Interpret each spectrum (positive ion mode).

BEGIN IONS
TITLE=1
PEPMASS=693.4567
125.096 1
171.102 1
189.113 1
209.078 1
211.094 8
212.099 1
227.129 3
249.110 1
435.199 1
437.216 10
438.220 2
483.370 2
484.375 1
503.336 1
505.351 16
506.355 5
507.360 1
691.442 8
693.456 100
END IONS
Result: Tentative composition C37H66NaO10+. RT = 9.6 min.
Peak formulas, by exact mass: 125.096 C8H13O+; 171.102 C9H15O3+; 189.113 C9H17O4+; 209.078 C9H14NaO4+; 211.094 C9H16NaO4+; 435.199 C21H32NaO8+; 437.216 C21H34NaO8+; 503.336 C28H48NaO6+; 693.456 C37H66NaO10+ precursor

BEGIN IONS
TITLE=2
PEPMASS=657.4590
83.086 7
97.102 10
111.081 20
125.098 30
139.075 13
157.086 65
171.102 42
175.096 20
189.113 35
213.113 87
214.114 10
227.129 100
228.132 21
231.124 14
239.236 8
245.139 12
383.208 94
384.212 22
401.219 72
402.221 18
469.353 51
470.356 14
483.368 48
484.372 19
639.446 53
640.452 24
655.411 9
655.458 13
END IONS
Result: Tentative composition C36H65O10+. RT = 9.5 min.
Peak formulas, by exact mass: 83.086 C6H11+; 97.102 C7H13+; 111.081 C7H11O+; 125.098 C8H13O+; 139.075 C8H11O2+; 157.086 C8H13O3+; 171.102 C9H15O3+; 175.096 C8H15O4+; 189.113 C9H17O4+; 213.113 C11H17O4+; 227.129 C12H19O4+; 231.124 C11H19O5+; 239.236 C16H31O+; 245.139 C12H21O5+; 383.208 C20H31O7+; 401.219 C20H33O8+; 469.353 C27H49O6+; 483.368 C28H51O6+; 639.446 C36H63O9+ loss of H2O

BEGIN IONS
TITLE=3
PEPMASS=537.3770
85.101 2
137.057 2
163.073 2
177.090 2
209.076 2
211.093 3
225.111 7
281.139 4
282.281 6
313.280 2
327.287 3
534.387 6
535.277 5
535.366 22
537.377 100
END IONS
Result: Tentative composition C29H54NaO7+. This scan alone may not settle the call. RT = 9.3 min

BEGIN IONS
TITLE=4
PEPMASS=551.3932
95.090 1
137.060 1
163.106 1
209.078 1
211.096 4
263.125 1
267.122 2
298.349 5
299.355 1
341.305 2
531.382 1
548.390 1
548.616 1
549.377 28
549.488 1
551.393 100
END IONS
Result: Tentative composition C30H56NaO7+. RT = 9.7 min

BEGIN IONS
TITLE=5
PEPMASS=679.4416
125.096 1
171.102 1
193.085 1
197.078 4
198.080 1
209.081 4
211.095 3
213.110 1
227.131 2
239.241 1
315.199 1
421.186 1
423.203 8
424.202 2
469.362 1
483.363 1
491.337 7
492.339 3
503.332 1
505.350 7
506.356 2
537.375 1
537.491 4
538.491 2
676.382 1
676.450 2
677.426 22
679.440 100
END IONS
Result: Ion formula C36H64NaO10+; adduct and structure open. Class: Glycerolipids. This scan alone may not settle the call. (p = 0.97). RT = 9.4 min.
Peak formulas, by exact mass: 197.078 C8H14NaO4+; 213.110 C9H18NaO4+; 227.131 C12H19O4+; 421.186 C20H30NaO8+; 423.203 C20H32NaO8+; 503.332 C28H48NaO6+; 679.440 C36H64NaO10+ precursor

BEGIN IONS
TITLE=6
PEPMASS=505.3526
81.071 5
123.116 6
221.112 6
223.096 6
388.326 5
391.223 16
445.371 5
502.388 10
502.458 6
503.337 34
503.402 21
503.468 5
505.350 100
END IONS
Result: Tentative composition C30H49O6+. This scan alone may not settle the call. RT = 9.3 min

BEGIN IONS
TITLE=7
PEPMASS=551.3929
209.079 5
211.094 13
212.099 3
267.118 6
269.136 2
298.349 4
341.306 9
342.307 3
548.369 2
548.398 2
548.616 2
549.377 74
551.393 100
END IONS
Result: Tentative composition C30H56NaO7+. RT = 9.6 min

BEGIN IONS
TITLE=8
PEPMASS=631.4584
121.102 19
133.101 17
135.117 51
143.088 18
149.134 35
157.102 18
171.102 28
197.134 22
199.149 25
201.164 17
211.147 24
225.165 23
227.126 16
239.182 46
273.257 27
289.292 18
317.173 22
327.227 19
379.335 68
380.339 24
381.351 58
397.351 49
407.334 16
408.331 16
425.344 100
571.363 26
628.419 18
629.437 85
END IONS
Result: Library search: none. Formula candidates: C38H63O7+ 0.43. Small ions: 149.134 C11H17+. RT = 9.3 min

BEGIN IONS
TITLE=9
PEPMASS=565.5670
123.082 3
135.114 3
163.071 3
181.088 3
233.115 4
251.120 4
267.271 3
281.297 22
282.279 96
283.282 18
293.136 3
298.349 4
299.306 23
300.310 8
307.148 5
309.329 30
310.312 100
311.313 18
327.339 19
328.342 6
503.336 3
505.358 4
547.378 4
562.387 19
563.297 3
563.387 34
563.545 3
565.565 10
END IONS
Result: Likely N-[2-(hexadecanoylamino)ethyl]octadecanamide, CCCCCCCCCCCCCCCCCC(=O)NCCNC(=O)CCCCCCCCCCCCCCC or a close isomer (C36H72N2O2, [M+H]+). (p = 0.71). RT = 9.5 min.
Peak formulas, by exact mass: 281.297 C18H37N2+; 282.279 C18H36NO+; 299.306 C18H39N2O+; 309.329 C20H41N2+; 310.312 C20H40NO+; 327.339 C20H43N2O+; 565.565 C36H73N2O2+ precursor
Possible structures for C36H72N2O2 [M+H]+ (probability): N-[2-(hexadecanoylamino)ethyl]octadecanamide, CCCCCCCCCCCCCCCCCC(=O)NCCNC(=O)CCCCCCCCCCCCCCC (0.71); other (0.29)

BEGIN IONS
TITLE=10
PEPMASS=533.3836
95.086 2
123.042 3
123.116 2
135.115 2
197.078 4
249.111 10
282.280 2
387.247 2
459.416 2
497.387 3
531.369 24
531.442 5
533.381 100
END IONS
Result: Tentative composition C30H54NaO6+. This scan alone may not settle the call. RT = 9.5 min

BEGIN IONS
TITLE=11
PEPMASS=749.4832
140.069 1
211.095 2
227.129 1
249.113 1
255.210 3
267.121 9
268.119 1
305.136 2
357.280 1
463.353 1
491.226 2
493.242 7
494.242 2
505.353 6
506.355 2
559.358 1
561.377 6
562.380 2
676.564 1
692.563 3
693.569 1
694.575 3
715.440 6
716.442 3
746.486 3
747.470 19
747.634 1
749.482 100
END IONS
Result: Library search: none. No formula scored well. RT = 9.5 min

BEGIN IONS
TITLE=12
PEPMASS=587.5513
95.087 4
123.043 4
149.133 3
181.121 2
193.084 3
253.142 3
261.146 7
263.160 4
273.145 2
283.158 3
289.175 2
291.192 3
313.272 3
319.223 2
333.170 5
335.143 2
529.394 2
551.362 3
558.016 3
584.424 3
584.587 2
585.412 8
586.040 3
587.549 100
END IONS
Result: Tentative composition C36H72N2NaO2+. Another ion of the same compound would help confirm this. RT = 9.4 min

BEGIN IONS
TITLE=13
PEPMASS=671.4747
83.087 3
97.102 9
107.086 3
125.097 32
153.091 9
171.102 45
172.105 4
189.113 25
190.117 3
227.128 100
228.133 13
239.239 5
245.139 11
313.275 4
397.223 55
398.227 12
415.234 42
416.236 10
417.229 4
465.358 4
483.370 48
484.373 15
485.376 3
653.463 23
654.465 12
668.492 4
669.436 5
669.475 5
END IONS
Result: Tentative composition C37H67O10+. RT = 9.6 min.
Peak formulas, by exact mass: 97.102 C7H13+; 125.097 C8H13O+; 153.091 C9H13O2+; 171.102 C9H15O3+; 189.113 C9H17O4+; 227.128 C12H19O4+; 239.239 C16H31O+; 245.139 C12H21O5+; 313.275 C19H37O3+; 397.223 C21H33O7+; 415.234 C21H35O8+; 465.358 C28H49O5+; 483.370 C28H51O6+; 653.463 C37H65O9+ loss of H2O

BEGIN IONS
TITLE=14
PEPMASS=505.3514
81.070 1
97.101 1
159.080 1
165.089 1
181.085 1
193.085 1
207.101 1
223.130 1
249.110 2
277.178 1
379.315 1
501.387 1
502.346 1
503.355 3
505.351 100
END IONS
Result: Tentative composition C28H50NaO6+. This scan alone may not settle the call. (p = 0.70). RT = 9.4 min.
Peak formulas, by exact mass: 81.070 C6H9+; 97.101 C7H13+; 165.089 C8H14NaO2+; 223.130 C11H20NaO3+; 379.315 C22H44NaO3+; 505.351 C28H50NaO6+ precursor

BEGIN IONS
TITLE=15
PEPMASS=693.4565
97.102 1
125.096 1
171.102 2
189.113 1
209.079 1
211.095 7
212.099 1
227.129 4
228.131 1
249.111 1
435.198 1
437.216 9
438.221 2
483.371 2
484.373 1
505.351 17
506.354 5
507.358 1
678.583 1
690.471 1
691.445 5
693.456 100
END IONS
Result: Tentative composition C37H66NaO10+. RT = 9.6 min.
Peak formulas, by exact mass: 125.096 C8H13O+; 171.102 C9H15O3+; 189.113 C9H17O4+; 227.129 C12H19O4+; 437.216 C21H34NaO8+; 693.456 C37H66NaO10+ precursor

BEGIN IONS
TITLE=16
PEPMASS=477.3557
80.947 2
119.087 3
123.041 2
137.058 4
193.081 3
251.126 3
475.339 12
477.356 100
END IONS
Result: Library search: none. Formula candidates: C24H49N2O7+ 0.19. RT = 9.7 min

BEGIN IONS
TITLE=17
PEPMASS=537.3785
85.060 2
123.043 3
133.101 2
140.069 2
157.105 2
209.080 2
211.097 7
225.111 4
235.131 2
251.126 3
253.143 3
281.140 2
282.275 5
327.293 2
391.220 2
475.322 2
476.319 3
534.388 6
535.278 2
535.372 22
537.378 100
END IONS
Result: Tentative composition C29H54NaO7+. This scan alone may not settle the call. RT = 9.3 min

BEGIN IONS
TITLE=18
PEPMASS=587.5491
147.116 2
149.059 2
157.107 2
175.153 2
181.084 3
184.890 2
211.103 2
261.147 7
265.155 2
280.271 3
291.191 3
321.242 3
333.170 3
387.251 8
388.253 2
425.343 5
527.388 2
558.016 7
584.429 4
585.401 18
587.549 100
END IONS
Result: Ion formula C36H72N2NaO2+; adduct and structure open. Another ion of the same compound would help confirm this. RT = 9.5 min

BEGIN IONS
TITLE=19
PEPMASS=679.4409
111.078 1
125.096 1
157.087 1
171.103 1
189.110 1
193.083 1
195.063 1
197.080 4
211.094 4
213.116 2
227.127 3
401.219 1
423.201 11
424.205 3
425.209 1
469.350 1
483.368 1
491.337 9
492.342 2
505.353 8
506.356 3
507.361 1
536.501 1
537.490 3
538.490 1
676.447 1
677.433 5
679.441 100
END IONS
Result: Tentative composition C36H64NaO10+. RT = 9.5 min.
Peak formulas, by exact mass: 111.078 C5H12NaO+; 157.087 C8H13O3+; 171.103 C9H15O3+; 193.083 C9H14NaO3+; 195.063 C8H12NaO4+; 211.094 C9H16NaO4+; 423.201 C20H32NaO8+; 679.441 C36H64NaO10+ precursor

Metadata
Source: Homo sapiens
Instrument: maXis
Study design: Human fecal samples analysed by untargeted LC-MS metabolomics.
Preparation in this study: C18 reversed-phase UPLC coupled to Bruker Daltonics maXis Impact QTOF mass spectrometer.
Sample: method: C18 reversed-phase UPLC, Bruker maXis Impact QTOF; material: feces
Study: ONR - Human- QTOF
